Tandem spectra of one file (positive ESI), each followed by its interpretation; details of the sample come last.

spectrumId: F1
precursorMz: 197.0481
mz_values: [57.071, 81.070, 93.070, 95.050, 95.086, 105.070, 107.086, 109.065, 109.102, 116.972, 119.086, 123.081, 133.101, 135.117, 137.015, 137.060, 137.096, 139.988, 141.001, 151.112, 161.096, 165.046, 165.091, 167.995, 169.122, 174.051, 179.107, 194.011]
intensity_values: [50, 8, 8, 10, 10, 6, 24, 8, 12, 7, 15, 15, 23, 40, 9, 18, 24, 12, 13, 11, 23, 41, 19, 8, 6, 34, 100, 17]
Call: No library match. No formula scored well. By mass alone: 109.065 C7H9O+, 105.070 C8H9+, 95.050 C6H7O+, 93.070 C7H9+, 81.070 C6H9+. RT = 26 s

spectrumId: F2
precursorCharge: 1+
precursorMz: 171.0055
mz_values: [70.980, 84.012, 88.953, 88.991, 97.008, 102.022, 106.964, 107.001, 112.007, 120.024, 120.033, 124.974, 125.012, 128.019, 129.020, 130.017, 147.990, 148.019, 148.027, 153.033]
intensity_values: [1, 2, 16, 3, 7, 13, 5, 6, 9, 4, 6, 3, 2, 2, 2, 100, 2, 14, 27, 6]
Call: Probably not a sample metabolite as such: calcium adduct ion, CaC2H8N2O3Na+. RT = 35 s

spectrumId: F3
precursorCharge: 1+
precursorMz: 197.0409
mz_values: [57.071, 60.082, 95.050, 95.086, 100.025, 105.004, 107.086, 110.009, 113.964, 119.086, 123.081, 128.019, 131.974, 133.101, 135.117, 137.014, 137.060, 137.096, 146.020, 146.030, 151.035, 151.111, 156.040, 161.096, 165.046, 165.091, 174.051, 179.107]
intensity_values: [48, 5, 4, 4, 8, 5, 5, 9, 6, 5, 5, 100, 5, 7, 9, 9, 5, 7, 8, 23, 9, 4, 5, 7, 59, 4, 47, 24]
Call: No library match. No formula scored well. RT = 36 s

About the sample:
Source given for the study: environmental samples
Study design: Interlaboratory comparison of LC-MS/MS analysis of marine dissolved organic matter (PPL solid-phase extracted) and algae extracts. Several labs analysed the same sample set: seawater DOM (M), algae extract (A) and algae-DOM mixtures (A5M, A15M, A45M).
Method: laboratory 8
Extract: PPL solid-phase extraction
Material: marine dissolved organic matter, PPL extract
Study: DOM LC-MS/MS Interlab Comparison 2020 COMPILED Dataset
